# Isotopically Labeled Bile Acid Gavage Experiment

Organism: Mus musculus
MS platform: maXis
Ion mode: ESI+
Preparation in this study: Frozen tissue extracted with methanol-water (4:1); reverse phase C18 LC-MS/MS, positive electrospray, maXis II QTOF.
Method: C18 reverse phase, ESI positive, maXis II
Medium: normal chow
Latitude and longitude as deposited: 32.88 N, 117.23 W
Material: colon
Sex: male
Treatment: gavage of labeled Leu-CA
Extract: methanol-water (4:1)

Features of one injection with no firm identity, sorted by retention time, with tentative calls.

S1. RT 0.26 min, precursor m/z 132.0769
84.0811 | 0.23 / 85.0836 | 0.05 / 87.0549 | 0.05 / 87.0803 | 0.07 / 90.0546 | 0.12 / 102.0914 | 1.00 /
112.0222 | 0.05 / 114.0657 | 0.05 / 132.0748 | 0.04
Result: Ion formula probably C4H10N3O2+. Some main peaks are unassigned, so the spectrum may be mixed.

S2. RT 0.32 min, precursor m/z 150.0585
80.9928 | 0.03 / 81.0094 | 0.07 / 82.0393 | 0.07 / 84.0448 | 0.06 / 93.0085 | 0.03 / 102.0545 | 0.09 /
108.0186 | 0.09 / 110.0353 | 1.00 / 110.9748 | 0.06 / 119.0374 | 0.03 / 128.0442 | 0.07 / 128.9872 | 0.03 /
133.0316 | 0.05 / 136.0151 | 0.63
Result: Ion formula probably C5H12NO2S+. Some main peaks are unassigned, so the spectrum may be mixed.

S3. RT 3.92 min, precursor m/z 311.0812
92.0500 | 0.20 = C6H6N+ (piece *c1ccc(N)cc1) / 93.0554 | 0.02 / 108.0445 | 0.39 = C6H6NO+ / 109.0476 | 0.03 / 110.0604 | 0.02 / 124.0508 | 0.01 /
125.0583 | 0.01 / 126.0657 | 0.01 / 127.0502 | 0.04 / 141.0534 | 0.04 / 154.0613 | 0.11 = C6H8N3O2+ (piece *Nc1cc(OC)nc(OC)n1) / 155.0687 | 0.06 /
156.0115 | 0.37 = C6H6NO2S+ (piece *S(=O)(=O)c1ccc(N)cc1) / 156.0768 | 1.00 = C6H10N3O2+ (piece *Nc1cc(OC)nc(OC)n1) / 157.0147 | 0.03 / 157.0485 | 0.02 / 157.0795 | 0.07 / 173.0584 | 0.08 /
218.0231 | 0.09 = C6H8N3O4S+ (piece *S(=O)(=O)Nc1cc(OC)nc(OC)n1) / 230.0799 | 0.05 / 245.1031 | 0.11 = C12H13N4O2+ loss of H2O2S / 311.0810 | 0.14 = precursor
Result: Likely Sulfadimethoxine, COc1cc(NS(=O)(=O)c2ccc(N)cc2)nc(OC)n1 (C12H14N4O4S, [M+H]+). Class: Benzene and substituted derivatives. Confidence 0.79.
Structure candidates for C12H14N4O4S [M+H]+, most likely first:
Sulfadimethoxine, COc1cc(NS(=O)(=O)c2ccc(N)cc2)nc(OC)n1 0.79
sulphamoprine, COc1cc(OC)nc(NS(=O)(=O)c2ccc(N)cc2)n1 0.09
Sulfadoxine, COc1ncnc(NS(=O)(=O)c2ccc(N)cc2)c1OC 0.05
not listed 0.07

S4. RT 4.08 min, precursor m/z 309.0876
123.0433 | 0.06 = C7H7O2+ / 156.9895 | 0.06 / 180.0798 | 0.06 / 205.0757 | 0.11 = C14H9N2+ / 206.0830 | 0.28 / 207.0921 | 0.10 = C14H11N2+ /
208.0851 | 0.05 / 211.0288 | 0.05 / 217.0782 | 0.07 / 218.8670 | 0.10 / 235.0846 | 0.15 / 263.0825 | 1.00 = C16H11N2O2+ loss of CH2O2 /
264.0830 | 0.13 / 281.0938 | 0.11
Result: Likely Flazin, O=C(O)c1cc2c([nH]c3ccccc32)c(-c2ccc(CO)o2)n1 (C17H12N2O4, [M+H]+). Class: Harmala alkaloids. Confidence 0.80.
Structure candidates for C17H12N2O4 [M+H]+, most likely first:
Flazin, O=C(O)c1cc2c([nH]c3ccccc32)c(-c2ccc(CO)o2)n1 0.80
not listed 0.20

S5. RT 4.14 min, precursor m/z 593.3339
285.1542 | 0.01 / 325.1521 | 0.01 / 343.1649 | 0.61 = C19H23N2O4+ / 344.1725 | 1.00 = C19H24N2O4+• / 345.1765 | 0.20 / 346.1801 | 0.03 /
450.2375 | 0.01 / 466.2345 | 0.02 / 467.2432 | 0.02 / 468.2495 | 0.20 = C26H34N3O5+ / 469.2569 | 0.15 = C26H35N3O5+• / 470.2594 | 0.06 /
591.3167 | 0.10 / 593.3285 | 0.26 = precursor
Result: Ion C33H45N4O6+, likely [M+H]+ of C33H44N4O6; structure open. Class: Tetrapyrroles and derivatives. Confidence 0.88.
Structure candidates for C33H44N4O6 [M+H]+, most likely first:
CCC1=C(C)C(=O)NC1CC1=NC(=Cc2[nH]c(CC3NC(=O)C(CC)C3C)c(C)c2CCC(=O)O)C(CCC(=O)O)=C1C (in silico) 0.12
CCC=C(C)C(Cc1[nH]c(C=C2N=C(CC3NC(=O)C(C)=C3CC)C(C)=C2CCC(=O)O)c(CCC(=O)O)c1C)NC=O 0.04
not listed 0.84

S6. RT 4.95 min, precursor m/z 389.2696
105.0703 | 0.34 = C8H9+ / 121.1008 | 0.24 = C9H13+ / 131.0848 | 0.20 = C10H11+ / 133.1026 | 0.35 / 135.1169 | 0.26 = C10H15+ / 145.1006 | 0.30 = C11H13+ /
147.1167 | 0.32 = C11H15+ / 157.0998 | 0.17 / 159.1168 | 0.64 = C12H15+ / 161.1320 | 0.46 = C12H17+ / 173.1340 | 0.22 / 175.1120 | 0.17 = C12H15O+ /
185.1324 | 0.23 = C14H17+ / 195.1367 | 0.24 / 199.1480 | 0.20 = C15H19+ / 213.1651 | 0.18 / 223.1478 | 0.17 / 335.2379 | 0.20 = C24H31O+ loss of 3 H2O /
337.2564 | 0.25 / 353.2472 | 0.16 = C24H33O2+ loss of 2 H2O / 355.2630 | 1.00 / 373.2726 | 0.20
Result: The ion is C24H37O4+. Confidence 0.99.

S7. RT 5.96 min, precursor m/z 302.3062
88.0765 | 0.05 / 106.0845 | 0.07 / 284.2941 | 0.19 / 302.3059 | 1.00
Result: The ion is C18H40NO2+.

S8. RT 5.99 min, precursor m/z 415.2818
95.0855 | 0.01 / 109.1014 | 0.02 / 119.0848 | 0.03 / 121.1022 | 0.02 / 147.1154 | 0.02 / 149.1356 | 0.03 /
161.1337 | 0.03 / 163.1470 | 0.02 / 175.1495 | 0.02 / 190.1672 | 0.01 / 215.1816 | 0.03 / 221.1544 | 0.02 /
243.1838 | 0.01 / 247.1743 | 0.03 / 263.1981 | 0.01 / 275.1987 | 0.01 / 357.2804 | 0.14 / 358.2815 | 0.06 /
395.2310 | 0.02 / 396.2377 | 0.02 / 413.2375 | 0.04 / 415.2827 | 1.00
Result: The ion is C24H40NaO4+. A better scan would help confirm this.

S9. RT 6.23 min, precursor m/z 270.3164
85.1002 | 0.01 / 102.1288 | 0.02 = C6H16N+ / 184.2099 | 0.01 / 186.1900 | 0.02 / 186.2215 | 0.28 = C12H28N+ loss of C6H12 / 187.2248 | 0.06 /
270.3155 | 1.00 = precursor
Result: The ion is C18H40N+. Class: Organonitrogen compounds. A better scan would help confirm this. Confidence 0.97.

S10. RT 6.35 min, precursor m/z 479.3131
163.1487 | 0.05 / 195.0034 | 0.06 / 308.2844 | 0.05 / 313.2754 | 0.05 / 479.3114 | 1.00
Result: Ion formula probably C24H48O7P+. Another ion of the same compound would help confirm this.

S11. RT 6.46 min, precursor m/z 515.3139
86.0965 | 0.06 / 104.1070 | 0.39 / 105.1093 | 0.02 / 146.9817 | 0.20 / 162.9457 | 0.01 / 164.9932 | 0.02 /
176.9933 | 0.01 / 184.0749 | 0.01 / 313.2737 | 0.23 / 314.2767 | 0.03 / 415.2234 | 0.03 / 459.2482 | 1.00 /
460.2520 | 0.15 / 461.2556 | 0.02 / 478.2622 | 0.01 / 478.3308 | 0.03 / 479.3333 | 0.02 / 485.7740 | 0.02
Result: By mass alone: 104.1070 C5H14NO+, 86.0965 C5H12N+. Often a marker: 104.1070 (choline); isomers are possible.

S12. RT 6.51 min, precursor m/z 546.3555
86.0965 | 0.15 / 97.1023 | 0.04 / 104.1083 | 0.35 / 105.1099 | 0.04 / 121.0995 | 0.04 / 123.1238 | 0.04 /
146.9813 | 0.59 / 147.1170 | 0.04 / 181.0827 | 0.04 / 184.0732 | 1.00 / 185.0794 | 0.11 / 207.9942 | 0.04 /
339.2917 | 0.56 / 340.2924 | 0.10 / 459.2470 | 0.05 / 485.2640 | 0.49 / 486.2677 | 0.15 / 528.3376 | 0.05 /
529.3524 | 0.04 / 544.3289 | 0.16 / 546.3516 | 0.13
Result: The ion is C28H53NO7P+. A better scan would help confirm this.

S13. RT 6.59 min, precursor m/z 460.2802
95.0870 | 0.05 / 109.1003 | 0.03 / 120.9623 | 0.07 / 121.1031 | 0.04 / 135.1167 | 0.03 / 145.9961 | 0.03 /
147.1189 | 0.05 / 149.0971 | 0.09 = C10H13O+ / 173.1326 | 0.04 / 175.1479 | 0.06 = C13H19+ / 176.9919 | 0.38 = C3H7NaO5P+ / 177.1660 | 0.06 /
185.1329 | 0.04 = C14H17+ / 195.0026 | 0.07 = C3H9NaO6P+ / 199.1503 | 0.03 / 337.2711 | 0.09 = C19H38NaO3+ / 338.2560 | 0.03 / 393.3199 | 0.06 /
399.2248 | 0.10 / 417.2376 | 1.00 = C19H39NaO6P+ loss of C2H5N / 418.2413 | 0.24 / 419.2422 | 0.04
Result: A weak lead: LPE O-16:1, C21H44NO6P, [M+Na]+. Confidence 0.52.

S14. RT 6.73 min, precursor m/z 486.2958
145.9993 | 0.08 / 158.9640 | 0.03 / 176.9920 | 0.28 = C3H7NaO5P+ / 181.0855 | 0.03 / 195.0034 | 0.07 = C3H9NaO6P+ / 265.1064 | 0.02 /
363.2871 | 0.06 = C21H40NaO3+ / 364.2878 | 0.02 / 425.2412 | 0.07 / 426.2451 | 0.05 / 443.2531 | 1.00 = C21H41NaO6P+ loss of C2H5N / 444.2567 | 0.34 /
445.2615 | 0.07 / 447.2509 | 0.02 / 459.2131 | 0.04 / 486.2946 | 0.04 = precursor
Result: Likely the lipid LPE O-18:2 (C23H46NO6P, [M+Na]+). Confidence 0.88.

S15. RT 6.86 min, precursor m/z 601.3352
95.0854 | 0.03 / 97.0984 | 0.01 / 98.9839 | 0.04 / 109.1019 | 0.02 / 155.0101 | 0.17 = C3H8O5P+ / 173.0216 | 0.05 = C3H10O6P+ /
261.0384 | 0.03 / 267.2671 | 0.04 / 317.0629 | 0.02 / 335.0756 | 0.02 / 341.3060 | 1.00 = C21H41O3+ / 342.3094 | 0.32 /
343.3119 | 0.03 / 421.2703 | 0.03 / 429.3225 | 0.01 / 565.3091 | 0.01
Result: Likely the lipid LPI 18:0 (C27H53O12P, [M+H]+). Confidence 0.78.

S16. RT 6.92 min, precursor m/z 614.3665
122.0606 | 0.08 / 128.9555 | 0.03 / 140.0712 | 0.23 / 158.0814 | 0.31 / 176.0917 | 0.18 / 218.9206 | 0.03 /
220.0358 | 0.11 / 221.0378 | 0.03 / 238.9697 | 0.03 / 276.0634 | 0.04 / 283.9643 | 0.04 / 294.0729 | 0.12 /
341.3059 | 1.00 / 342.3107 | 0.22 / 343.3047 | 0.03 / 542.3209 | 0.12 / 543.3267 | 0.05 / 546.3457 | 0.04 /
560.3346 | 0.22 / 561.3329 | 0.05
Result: Neutral losses: 3 H2O to 560.3346. By mass alone: 158.0814 C7H12NO3+, 140.0712 C7H10NO2+, 122.0606 C7H8NO+.

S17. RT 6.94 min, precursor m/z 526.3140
85.1011 | 0.02 / 86.0965 | 0.02 / 88.0397 | 0.04 = C3H6NO2+ / 95.0860 | 0.02 / 98.9841 | 0.06 = H4O4P+ / 106.0497 | 0.02 /
109.1011 | 0.01 / 123.1165 | 0.01 / 124.9998 | 0.04 / 155.0103 | 0.12 = C3H8O5P+ / 173.0210 | 0.07 = C3H10O6P+ / 184.0735 | 1.00 = C5H15NO4P+ /
185.0767 | 0.05 / 267.2699 | 0.02 / 308.2966 | 0.01 / 341.3051 | 0.73 = C21H41O3+ / 342.3093 | 0.17 / 343.3128 | 0.03 /
354.2998 | 0.09 = C21H40NO3+ / 355.3032 | 0.02 / 421.2699 | 0.02 / 524.3709 | 0.01
Result: A weak lead: LPS 18:0, C24H48NO9P, [M+H]+. Confidence 0.58.

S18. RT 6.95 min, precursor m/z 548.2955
120.9651 | 0.08 / 123.1184 | 0.03 / 146.9816 | 0.49 = C2H5NaO4P+ / 184.0770 | 0.03 / 189.9868 | 0.05 / 195.0032 | 0.14 = C3H9NaO6P+ /
207.9985 | 0.24 = C3H8NNaO6P+ / 282.0341 | 0.04 / 285.2771 | 0.04 / 341.3059 | 1.00 = C21H41O3+ / 342.3094 | 0.20 / 381.2956 | 0.05 /
443.2525 | 0.26 / 444.2559 | 0.07 / 461.2632 | 0.99 = C21H43NaO7P+ loss of C3H5NO2 / 462.2669 | 0.27 / 463.2694 | 0.04 / 487.2795 | 0.25 = C23H45NaO7P+ loss of CH3NO2 /
488.2780 | 0.04 / 530.2847 | 0.04 / 546.3530 | 0.12 / 548.2933 | 0.30 = precursor
Result: A weak lead: LPS 18:0, C24H48NO9P, [M+Na]+. Confidence 0.65.

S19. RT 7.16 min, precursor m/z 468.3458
84.0825 | 0.05 / 98.9836 | 0.12 = H4O4P+ / 142.0296 | 0.06 / 155.0100 | 0.08 = C3H8O5P+ / 209.0800 | 0.05 / 294.3167 | 1.00 = C20H40N+ /
295.3182 | 0.22 / 312.3295 | 0.26 / 313.3275 | 0.07 / 327.3271 | 0.05 = C21H43O2+ / 337.2003 | 0.05 / 392.2952 | 0.06 /
425.3026 | 0.10 = C21H46O6P+ loss of C2H5N / 448.3207 | 0.05 / 466.3286 | 0.12
Result: Likely the lipid LPE O-18:0 (C23H50NO6P, [M+H]+). Confidence 0.88.

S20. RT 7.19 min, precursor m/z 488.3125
120.9666 | 0.05 / 145.9971 | 0.07 = C2H6NNaO3P+ / 176.9931 | 0.29 = C3H7NaO5P+ / 195.0033 | 0.08 = C3H9NaO6P+ / 365.3029 | 0.05 = C21H42NaO3+ / 427.2566 | 0.05 /
428.2594 | 0.03 / 445.2698 | 1.00 = C21H43NaO6P+ loss of C2H5N / 446.2686 | 0.19 / 447.2753 | 0.06 / 488.3104 | 0.06 = precursor
Result: Likely the lipid LPE O-18:1 (C23H48NO6P, [M+Na]+). Confidence 0.72.

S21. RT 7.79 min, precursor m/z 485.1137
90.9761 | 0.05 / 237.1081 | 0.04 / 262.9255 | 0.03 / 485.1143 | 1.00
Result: Ion formula probably C23H21F3N2NaO3S+. Another ion of the same compound would help confirm this. Confidence 0.68.

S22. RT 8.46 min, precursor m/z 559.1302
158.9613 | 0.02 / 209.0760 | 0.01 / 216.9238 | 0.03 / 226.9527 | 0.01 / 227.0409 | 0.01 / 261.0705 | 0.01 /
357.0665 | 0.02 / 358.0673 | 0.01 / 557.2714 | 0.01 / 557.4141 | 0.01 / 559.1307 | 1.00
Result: Ion formula probably C25H27N4O7S2+. A better scan would help confirm this.
